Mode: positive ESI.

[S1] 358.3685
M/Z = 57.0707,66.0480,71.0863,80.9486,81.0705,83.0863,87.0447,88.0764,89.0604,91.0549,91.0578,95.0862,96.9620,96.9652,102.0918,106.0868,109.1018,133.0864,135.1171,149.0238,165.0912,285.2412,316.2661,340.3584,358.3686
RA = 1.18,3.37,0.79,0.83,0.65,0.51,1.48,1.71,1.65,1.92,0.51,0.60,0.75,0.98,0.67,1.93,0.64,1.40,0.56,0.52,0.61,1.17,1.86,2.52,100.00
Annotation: Best ion formula, uncertain: C22H48NO2+. This scan alone may not settle the call. Estimated probability 0.88. The spectrum may be mixed. It comes off at 1.1 min. CE 27.5.
Annotated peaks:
  57.0707: C4H9+
  71.0863: C5H11+
  81.0705: C6H9+
  83.0863: C6H11+
  87.0447: C4H7O2+
  88.0764: C4H10NO+
  95.0862: C7H11+
  102.0918: C5H12NO+
  106.0868: C4H12NO2+
  109.1018: C8H13+
  340.3584: C22H46NO+ (loss of H2O)
  358.3686: precursor
Structure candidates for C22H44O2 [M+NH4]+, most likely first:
  behenic-acid, CCCCCCCCCCCCCCCCCCCCCC(=O)O (0.27)
  Methyl heneicosanoate, CCCCCCCCCCCCCCCCCCCCC(=O)OC (0.03)
  none of these (0.70)

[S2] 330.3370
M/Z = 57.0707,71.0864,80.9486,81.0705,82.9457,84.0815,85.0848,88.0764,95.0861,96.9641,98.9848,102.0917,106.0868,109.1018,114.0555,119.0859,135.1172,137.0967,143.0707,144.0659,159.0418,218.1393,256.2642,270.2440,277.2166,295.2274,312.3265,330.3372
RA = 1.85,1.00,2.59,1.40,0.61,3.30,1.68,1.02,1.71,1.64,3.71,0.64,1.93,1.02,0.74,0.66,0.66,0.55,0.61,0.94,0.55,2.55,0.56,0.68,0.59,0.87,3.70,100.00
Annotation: Best ion formula, uncertain: C20H44NO2+. Estimated probability 0.84. The spectrum may be mixed. It comes off at 1.1 min. CE 27.5.
Annotated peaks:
  57.0707: C4H9+
  71.0864: C5H11+
  81.0705: C6H9+
  84.0815: C5H10N+
  88.0764: C4H10NO+
  95.0861: C7H11+
  102.0917: C5H12NO+
  106.0868: C4H12NO2+
  109.1018: C8H13+
  256.2642: C16H34NO+ (loss of C4H10O)
  312.3265: C20H42NO+ (loss of H2O)
  330.3372: precursor
Structure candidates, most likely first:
  eicosanoate, CCCCCCCCCCCCCCCCCCCC(=O)O as [M+NH4]+ (0.30)
  phytanate, CC(C)CCCC(C)CCCC(C)CCCC(C)CC(=O)O as [M+NH4]+ (0.08)
  2-amino-3,7,11,15-tetramethylhexadecane-1,3-diol, CC(C)CCCC(C)CCCC(C)CCCC(C)(O)C(N)CO as [M+H]+ (0.04)
  none of these (0.58)

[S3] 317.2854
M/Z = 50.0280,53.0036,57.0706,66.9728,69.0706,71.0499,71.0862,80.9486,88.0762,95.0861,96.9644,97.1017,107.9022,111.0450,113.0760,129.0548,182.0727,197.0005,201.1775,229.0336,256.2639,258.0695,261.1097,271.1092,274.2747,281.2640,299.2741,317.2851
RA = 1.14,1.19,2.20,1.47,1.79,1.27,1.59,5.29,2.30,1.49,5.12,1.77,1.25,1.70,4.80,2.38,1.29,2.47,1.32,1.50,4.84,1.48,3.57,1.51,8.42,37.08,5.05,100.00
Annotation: Neutral losses: 2 H2O to 281.2640. Fragments with one fitting formula: 88.0762 C4H10NO+, 57.0706 C4H9+. It comes off at 1.1 min. CE 27.5.

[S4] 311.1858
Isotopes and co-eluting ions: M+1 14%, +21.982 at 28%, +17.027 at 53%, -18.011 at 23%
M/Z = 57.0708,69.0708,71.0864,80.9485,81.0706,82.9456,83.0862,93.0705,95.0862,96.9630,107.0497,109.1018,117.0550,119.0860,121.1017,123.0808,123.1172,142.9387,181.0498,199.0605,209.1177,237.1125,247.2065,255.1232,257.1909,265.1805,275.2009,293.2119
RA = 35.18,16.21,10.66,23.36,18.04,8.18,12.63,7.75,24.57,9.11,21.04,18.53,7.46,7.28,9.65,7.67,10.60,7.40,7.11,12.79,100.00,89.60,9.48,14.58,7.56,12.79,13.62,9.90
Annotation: Best ion formula, uncertain: C17H27O5+. Estimated probability 0.86. It comes off at 1.1 min. CE 27.5.
Annotated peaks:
  57.0708: C4H9+
  69.0708: C5H9+
  71.0864: C5H11+
  81.0706: C6H9+
  83.0862: C6H11+
  93.0705: C7H9+
  95.0862: C7H11+
  107.0497: C7H7O+
  109.1018: C8H13+
  117.0550: C5H9O3+ (loss of C12H18O2)
  119.0860: C9H11+ (loss of C8H16O5)
  123.0808: C8H11O+ (loss of C9H16O4)
  181.0498: C9H9O4+ (loss of C8H18O)
  199.0605: C9H11O5+ (loss of C8H16)
  209.1177: C12H17O3+ (loss of C5H10O2)
  237.1125: C13H17O4+ (loss of C4H10O)
  255.1232: C13H19O5+ (loss of C4H8)
  265.1805: C16H25O3+ (loss of CH2O2)

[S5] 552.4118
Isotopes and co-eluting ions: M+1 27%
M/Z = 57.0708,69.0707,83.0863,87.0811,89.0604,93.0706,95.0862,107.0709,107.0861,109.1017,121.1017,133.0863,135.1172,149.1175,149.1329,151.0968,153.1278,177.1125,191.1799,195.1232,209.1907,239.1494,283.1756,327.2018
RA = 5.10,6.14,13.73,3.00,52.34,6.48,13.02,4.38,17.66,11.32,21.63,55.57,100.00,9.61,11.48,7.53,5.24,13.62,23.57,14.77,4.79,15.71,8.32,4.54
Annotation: Best ion formula, uncertain: C28H58NO9+. Estimated probability 0.64. It comes off at 1.1 min. CE 27.5.
Annotated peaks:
  57.0708: C4H9+
  69.0707: C5H9+
  83.0863: C6H11+
  89.0604: C4H9O2+
  93.0706: C7H9+
  95.0862: C7H11+
  107.0709: C4H11O3+
  107.0861: C8H11+
  109.1017: C8H13+
  133.0863: C6H13O3+
  149.1175: C7H17O3+
  149.1329: C11H17+
  151.0968: C6H15O4+
  153.1278: C10H17O+
  177.1125: C8H17O4+
  191.1799: C14H23+
  195.1232: C8H19O5+
  209.1907: C14H25O+
  239.1494: C10H23O6+
  283.1756: C12H27O7+
  327.2018: C14H31O8+

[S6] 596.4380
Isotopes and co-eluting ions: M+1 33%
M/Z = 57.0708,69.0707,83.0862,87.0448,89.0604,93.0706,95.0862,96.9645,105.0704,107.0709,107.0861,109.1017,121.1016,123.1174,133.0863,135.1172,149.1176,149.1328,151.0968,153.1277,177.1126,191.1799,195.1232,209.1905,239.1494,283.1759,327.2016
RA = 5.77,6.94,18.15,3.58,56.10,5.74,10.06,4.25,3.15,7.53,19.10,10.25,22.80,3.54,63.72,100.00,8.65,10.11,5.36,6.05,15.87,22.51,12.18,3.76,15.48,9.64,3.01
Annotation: Best ion formula, uncertain: C30H62NO10+. Estimated probability 0.52. It comes off at 1.1 min. CE 27.5.
Annotated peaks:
  57.0708: C4H9+
  69.0707: C5H9+
  83.0862: C6H11+
  89.0604: C4H9O2+
  93.0706: C7H9+
  95.0862: C7H11+
  107.0709: C4H11O3+
  107.0861: C8H11+
  109.1017: C8H13+
  133.0863: C6H13O3+
  149.1176: C7H17O3+
  149.1328: C11H17+
  151.0968: C6H15O4+
  153.1277: C10H17O+
  177.1126: C8H17O4+
  191.1799: C14H23+
  195.1232: C8H19O5+
  239.1494: C10H23O6+
  283.1759: C12H27O7+

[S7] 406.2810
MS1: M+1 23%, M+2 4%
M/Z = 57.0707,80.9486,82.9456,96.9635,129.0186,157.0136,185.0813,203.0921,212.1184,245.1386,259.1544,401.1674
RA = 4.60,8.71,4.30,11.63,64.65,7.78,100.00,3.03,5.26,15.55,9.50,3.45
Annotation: [M+NH4]+ of C20H36O7; a weak lead is CCCCCCOC(=O)C(O)(CC(=O)OCCCC)CC(=O)OCCCC or something close to it. Class: Carboxylic acids and derivatives. Estimated probability 0.52. It comes off at 1.1 min. CE 27.5.
Annotated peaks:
  57.0707: C4H9+
  129.0186: C5H5O4+
  157.0136: C6H5O5+
  185.0813: C9H13O4+
  259.1544: C13H23O5+ (loss of C7H17NO2)
Structure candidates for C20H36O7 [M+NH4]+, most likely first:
  CCCCCCOC(=O)C(O)(CC(=O)OCCCC)CC(=O)OCCCC (0.41)
  CCCCCCOC(=O)CC(O)(CC(=O)OCCCC)C(=O)OCCCC (in silico) (0.07)
  none of these (0.52)

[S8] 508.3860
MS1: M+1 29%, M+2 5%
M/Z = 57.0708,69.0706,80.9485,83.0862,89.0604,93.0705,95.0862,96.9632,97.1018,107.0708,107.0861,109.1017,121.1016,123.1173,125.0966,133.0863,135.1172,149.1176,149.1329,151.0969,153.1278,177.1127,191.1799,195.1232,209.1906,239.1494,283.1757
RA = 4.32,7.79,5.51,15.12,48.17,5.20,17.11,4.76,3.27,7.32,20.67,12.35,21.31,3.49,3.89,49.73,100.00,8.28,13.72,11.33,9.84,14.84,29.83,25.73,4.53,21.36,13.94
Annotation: Ion C26H54NO8+, likely [M+NH4]+ of C26H50O8; structure open. Estimated probability 0.78. It comes off at 1.1 min. CE 27.5.
Annotated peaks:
  57.0708: C4H9+
  69.0706: C5H9+
  83.0862: C6H11+
  89.0604: C4H9O2+
  93.0705: C7H9+
  95.0862: C7H11+
  107.0708: C4H11O3+
  107.0861: C8H11+
  109.1017: C8H13+
  133.0863: C6H13O3+
  149.1176: C7H17O3+
  149.1329: C11H17+
  151.0969: C6H15O4+
  153.1278: C10H17O+
  177.1127: C8H17O4+
  191.1799: C14H23+
  195.1232: C8H19O5+
  209.1906: C14H25O+
  239.1494: C10H23O6+
  283.1757: C12H27O7+

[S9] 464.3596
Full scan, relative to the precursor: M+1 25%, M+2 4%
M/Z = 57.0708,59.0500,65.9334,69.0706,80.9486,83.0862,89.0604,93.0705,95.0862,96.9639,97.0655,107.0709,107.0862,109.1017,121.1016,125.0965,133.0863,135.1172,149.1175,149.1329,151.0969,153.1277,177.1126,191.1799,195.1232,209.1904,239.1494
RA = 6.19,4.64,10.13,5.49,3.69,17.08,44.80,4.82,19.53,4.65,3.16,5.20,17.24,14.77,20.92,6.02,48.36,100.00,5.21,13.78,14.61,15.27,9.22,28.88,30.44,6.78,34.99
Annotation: Best ion formula, uncertain: C24H50NO7+. This spectrum alone may not be enough to confirm it. Estimated probability 0.81. It comes off at 1.1 min. CE 27.5.
Annotated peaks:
  57.0708: C4H9+
  59.0500: C3H7O+
  69.0706: C5H9+
  83.0862: C6H11+
  93.0705: C7H9+
  95.0862: C7H11+
  107.0709: C4H11O3+
  107.0862: C8H11+
  109.1017: C8H13+
  125.0965: C8H13O+
  149.1175: C7H17O3+
  149.1329: C11H17+
  151.0969: C6H15O4+
  153.1277: C10H17O+
  191.1799: C14H23+
  195.1232: C8H19O5+
  209.1904: C14H25O+
  239.1494: C10H23O6+
Structure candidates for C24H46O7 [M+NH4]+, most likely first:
  Tetraethylene glycol di(2-ethylhexanoate), CCCCC(CC)C(=O)OCCOCCOCCOCCOC(=O)C(CC)CCCC (0.48)
  2-[2-[2-(2-octanoyloxyethoxy)ethoxy]ethoxy]ethyl octanoate, CCCCCCCC(=O)OCCOCCOCCOCCOC(=O)CCCCCCC (0.03)
  none of these (0.49)

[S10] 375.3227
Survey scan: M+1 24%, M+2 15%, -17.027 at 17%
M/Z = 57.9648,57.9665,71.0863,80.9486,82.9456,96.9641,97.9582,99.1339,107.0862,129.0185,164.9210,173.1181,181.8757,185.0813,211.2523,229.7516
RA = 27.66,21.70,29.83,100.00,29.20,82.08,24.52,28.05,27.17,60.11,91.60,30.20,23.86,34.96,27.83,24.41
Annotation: Best ion formula, uncertain: C20H43N2O4+. Another ion of the same compound would help confirm this. Some main peaks are unassigned, so the spectrum may be mixed. It comes off at 1.1 min. CE 27.5.

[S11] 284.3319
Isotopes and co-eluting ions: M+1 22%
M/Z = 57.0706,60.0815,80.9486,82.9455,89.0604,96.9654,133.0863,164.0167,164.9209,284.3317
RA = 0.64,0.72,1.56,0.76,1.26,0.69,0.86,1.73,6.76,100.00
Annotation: Best ion formula, uncertain: C19H42N+. It comes off at 1.1 min. CE 27.5.

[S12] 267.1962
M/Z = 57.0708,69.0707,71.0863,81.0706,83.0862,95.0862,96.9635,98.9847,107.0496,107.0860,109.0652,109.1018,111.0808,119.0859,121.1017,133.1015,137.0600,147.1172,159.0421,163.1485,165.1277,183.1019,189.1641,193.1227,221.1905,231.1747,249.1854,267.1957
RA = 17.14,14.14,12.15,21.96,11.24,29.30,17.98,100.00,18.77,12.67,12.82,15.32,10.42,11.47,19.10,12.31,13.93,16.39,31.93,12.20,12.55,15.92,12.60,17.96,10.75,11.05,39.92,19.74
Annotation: Composition C16H27O3+; not identified further. Estimated probability 0.96. The spectrum may be mixed. It comes off at 1.2 min. CE 27.5.
Annotated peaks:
  57.0708: C4H9+
  69.0707: C5H9+ (loss of C11H18O3)
  71.0863: C5H11+ (loss of C11H16O3)
  81.0706: C6H9+ (loss of C10H18O3)
  83.0862: C6H11+ (loss of C10H16O3)
  95.0862: C7H11+ (loss of C9H16O3)
  107.0496: C7H7O+ (loss of C9H20O2)
  107.0860: C8H11+ (loss of C8H16O3)
  109.0652: C7H9O+ (loss of C9H18O2)
  109.1018: C8H13+ (loss of C8H14O3)
  111.0808: C7H11O+ (loss of C9H16O2)
  119.0859: C9H11+ (loss of C7H16O3)
  133.1015: C10H13+ (loss of C6H14O3)
  137.0600: C8H9O2+ (loss of C8H18O)
  147.1172: C11H15+ (loss of C5H12O3)
  163.1485: C12H19+ (loss of C4H8O3)
  165.1277: C11H17O+ (loss of C5H10O2)
  183.1019: C10H15O3+ (loss of C6H12)
  189.1641: C14H21+ (loss of C2H6O3)
  193.1227: C12H17O2+ (loss of C4H10O)
  221.1905: C15H25O+ (loss of CH2O2)
  231.1747: C16H23O+ (loss of 2 H2O)
  249.1854: C16H25O2+ (loss of H2O)
  267.1957: precursor

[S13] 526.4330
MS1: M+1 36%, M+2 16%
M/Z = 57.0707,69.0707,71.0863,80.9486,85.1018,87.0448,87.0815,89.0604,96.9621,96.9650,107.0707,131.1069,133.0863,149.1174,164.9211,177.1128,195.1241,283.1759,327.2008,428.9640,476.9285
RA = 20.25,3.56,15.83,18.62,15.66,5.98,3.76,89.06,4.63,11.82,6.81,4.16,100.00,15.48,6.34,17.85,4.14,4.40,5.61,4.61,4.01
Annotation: [M+NH4]+ of C27H56O8; a weak lead is CCCCCCCCCCCCCOCCOCCOCCOCCOCCOCCOCCO or something close to it. Class: Organooxygen compounds. Estimated probability 0.68. It comes off at 1.2 min. CE 27.5.
Annotated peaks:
  57.0707: C4H9+
  71.0863: C5H11+
  85.1018: C6H13+
  87.0448: C4H7O2+
  107.0707: C4H11O3+
  131.1069: C7H15O2+
  149.1174: C7H17O3+
  195.1241: C8H19O5+
  283.1759: C12H27O7+
Structure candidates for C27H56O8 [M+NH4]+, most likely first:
  CCCCCCCCCCCCCOCCOCCOCCOCCOCCOCCOCCO (0.68)
  CC(C)CCCCCCCCCCOCCOCCOCCOCCOCCOCCOCCO (0.04)
  none of these (0.28)

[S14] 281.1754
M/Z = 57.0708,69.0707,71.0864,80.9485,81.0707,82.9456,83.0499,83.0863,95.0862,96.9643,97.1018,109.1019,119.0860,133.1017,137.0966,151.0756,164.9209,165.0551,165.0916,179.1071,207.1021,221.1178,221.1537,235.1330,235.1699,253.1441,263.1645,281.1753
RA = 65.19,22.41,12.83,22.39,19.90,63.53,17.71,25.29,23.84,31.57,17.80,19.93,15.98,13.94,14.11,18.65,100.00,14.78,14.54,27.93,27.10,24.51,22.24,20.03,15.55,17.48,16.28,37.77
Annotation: Ion C16H25O4+, likely [M+H]+ of C16H24O4; structure open. Estimated probability 0.78. The spectrum may be mixed. It comes off at 1.2 min. CE 27.5.
Annotated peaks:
  57.0708: C4H9+
  69.0707: C5H9+
  71.0864: C5H11+
  81.0707: C6H9+
  83.0499: C5H7O+ (loss of C11H18O3)
  83.0863: C6H11+ (loss of C10H14O4)
  95.0862: C7H11+ (loss of C9H14O4)
  97.1018: C7H13+ (loss of C9H12O4)
  109.1019: C8H13+ (loss of C8H12O4)
  119.0860: C9H11+ (loss of C7H14O4)
  133.1017: C10H13+ (loss of C6H12O4)
  137.0966: C9H13O+ (loss of C7H12O3)
  151.0756: C9H11O2+ (loss of C7H14O2)
  165.0551: C9H9O3+ (loss of C7H16O)
  165.0916: C10H13O2+ (loss of C6H12O2)
  179.1071: C11H15O2+ (loss of C5H10O2)
  207.1021: C12H15O3+ (loss of C4H10O)
  221.1178: C13H17O3+ (loss of C3H8O)
  235.1699: C15H23O2+ (loss of CH2O2)
  253.1441: C14H21O4+ (loss of C2H4)
  281.1753: precursor

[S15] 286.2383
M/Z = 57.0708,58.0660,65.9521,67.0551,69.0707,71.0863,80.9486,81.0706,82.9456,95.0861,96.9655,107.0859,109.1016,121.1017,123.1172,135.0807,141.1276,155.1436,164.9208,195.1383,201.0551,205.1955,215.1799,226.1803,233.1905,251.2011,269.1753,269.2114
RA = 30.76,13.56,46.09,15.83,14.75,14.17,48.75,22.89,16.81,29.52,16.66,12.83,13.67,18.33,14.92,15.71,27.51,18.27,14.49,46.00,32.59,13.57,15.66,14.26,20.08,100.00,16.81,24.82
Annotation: Ion C16H32NO3+, likely [M+NH4]+ of C16H28O3; structure open. Estimated probability 0.85. The spectrum may be mixed. It comes off at 1.2 min. CE 27.5.
Annotated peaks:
  57.0708: C4H9+
  67.0551: C5H7+
  69.0707: C5H9+
  71.0863: C5H11+
  81.0706: C6H9+
  95.0861: C7H11+ (loss of C9H21NO3)
  107.0859: C8H11+ (loss of C8H21NO3)
  109.1016: C8H13+ (loss of C8H19NO3)
  135.0807: C9H11O+ (loss of C7H21NO2)
  141.1276: C9H17O+ (loss of C7H15NO2)
  155.1436: C10H19O+ (loss of C6H13NO2)
  205.1955: C15H25+ (loss of CH7NO3)
  215.1799: C16H23+ (loss of H9NO3)
  233.1905: C16H25O+ (loss of 2 H2O + NH3)
  251.2011: C16H27O2+ (loss of H2O + NH3)

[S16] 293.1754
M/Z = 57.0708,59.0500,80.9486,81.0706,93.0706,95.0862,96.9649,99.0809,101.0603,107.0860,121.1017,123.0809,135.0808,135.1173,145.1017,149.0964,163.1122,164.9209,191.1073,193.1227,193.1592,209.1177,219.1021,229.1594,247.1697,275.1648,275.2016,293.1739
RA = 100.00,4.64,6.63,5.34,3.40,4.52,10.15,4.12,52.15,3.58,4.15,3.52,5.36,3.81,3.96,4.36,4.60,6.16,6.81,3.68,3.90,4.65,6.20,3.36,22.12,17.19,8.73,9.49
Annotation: Ion C17H25O4+, likely [M+H]+ of C17H24O4; structure open. Estimated probability 0.77. The spectrum may be mixed. It comes off at 1.2 min. CE 27.5.
Annotated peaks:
  57.0708: C4H9+
  59.0500: C3H7O+
  81.0706: C6H9+
  95.0862: C7H11+ (loss of C10H14O4)
  99.0809: C6H11O+ (loss of C11H14O3)
  101.0603: C5H9O2+ (loss of C12H16O2)
  135.0808: C9H11O+ (loss of C8H14O3)
  149.0964: C10H13O+ (loss of C7H12O3)
  163.1122: C11H15O+ (loss of C6H10O3)
  191.1073: C12H15O2+ (loss of C5H10O2)
  209.1177: C12H17O3+ (loss of C5H8O)
  219.1021: C13H15O3+ (loss of C4H10O)
  247.1697: C16H23O2+ (loss of CH2O2)
  275.1648: C17H23O3+ (loss of H2O)
  293.1739: precursor

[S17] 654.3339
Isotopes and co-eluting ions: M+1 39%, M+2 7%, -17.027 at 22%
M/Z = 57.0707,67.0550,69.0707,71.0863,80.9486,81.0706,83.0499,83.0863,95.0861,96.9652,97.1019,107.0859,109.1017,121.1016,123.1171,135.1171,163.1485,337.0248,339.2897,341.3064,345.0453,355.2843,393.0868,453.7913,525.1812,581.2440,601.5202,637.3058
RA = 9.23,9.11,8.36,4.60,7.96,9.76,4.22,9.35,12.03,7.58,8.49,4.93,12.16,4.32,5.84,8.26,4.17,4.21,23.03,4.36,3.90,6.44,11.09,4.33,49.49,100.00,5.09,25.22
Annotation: Best ion formula, uncertain: C33H54NO8P2+. This spectrum alone may not be enough to confirm it. Estimated probability 0.66. It comes off at 1.2 min. CE 27.5.
Annotated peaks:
  57.0707: C4H9+
  67.0550: C5H7+
  69.0707: C5H9+
  71.0863: C5H11+
  81.0706: C6H9+
  83.0499: C5H7O+
  83.0863: C6H11+
  95.0861: C7H11+
  97.1019: C7H13+
  107.0859: C8H11+
  109.1017: C8H13+
  163.1485: C12H19+
  337.0248: C11H15O8P2+
  341.3064: C21H41O3+
  393.0868: C15H23O8P2+
  525.1812: C25H35O8P2+ (loss of C8H19N)
  581.2440: C29H43O8P2+ (loss of C4H11N)
Structure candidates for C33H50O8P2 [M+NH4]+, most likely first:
  CC(C)(C)c1ccc(OP2(=O)OCC3(CO2)COP(=O)(Oc2ccc(C(C)(C)C)cc2C(C)(C)C)OC3)c(C(C)(C)C)c1 (0.34)
  none of these (0.66)

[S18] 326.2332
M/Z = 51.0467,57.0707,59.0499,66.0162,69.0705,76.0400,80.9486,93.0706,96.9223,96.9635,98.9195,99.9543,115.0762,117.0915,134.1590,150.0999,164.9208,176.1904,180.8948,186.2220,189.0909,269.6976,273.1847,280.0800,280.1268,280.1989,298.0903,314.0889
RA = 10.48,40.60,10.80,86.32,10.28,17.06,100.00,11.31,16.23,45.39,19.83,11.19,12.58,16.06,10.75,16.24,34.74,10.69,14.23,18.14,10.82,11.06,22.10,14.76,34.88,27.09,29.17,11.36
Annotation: Best ion formula, uncertain: C18H32NO4+. The spectrum may be mixed. It comes off at 1.2 min. CE 27.5.

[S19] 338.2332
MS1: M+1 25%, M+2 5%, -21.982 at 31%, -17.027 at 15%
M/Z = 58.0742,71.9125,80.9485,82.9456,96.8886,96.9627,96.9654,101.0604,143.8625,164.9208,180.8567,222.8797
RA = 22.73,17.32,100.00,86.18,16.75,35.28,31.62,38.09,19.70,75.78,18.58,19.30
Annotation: Composition C19H32NO4+; not identified further. Another ion of the same compound would help confirm this. Some main peaks are unassigned, so the spectrum may be mixed. It comes off at 1.2 min. CE 27.5.

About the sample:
Organism or sample type: Homo sapiens
Mass spectrometer: Thermo Q Exactive Orbitrap
Clinical group: healthy
Extract: hexane phase (neutral lipids)
Material: adipose tissue
This injection: chromatography: Reversed phase; Thermo Accucore C18 (150 x 2.1mm,2.6um); extraction phase: HEX; sample source: Abdominal WAT
Title: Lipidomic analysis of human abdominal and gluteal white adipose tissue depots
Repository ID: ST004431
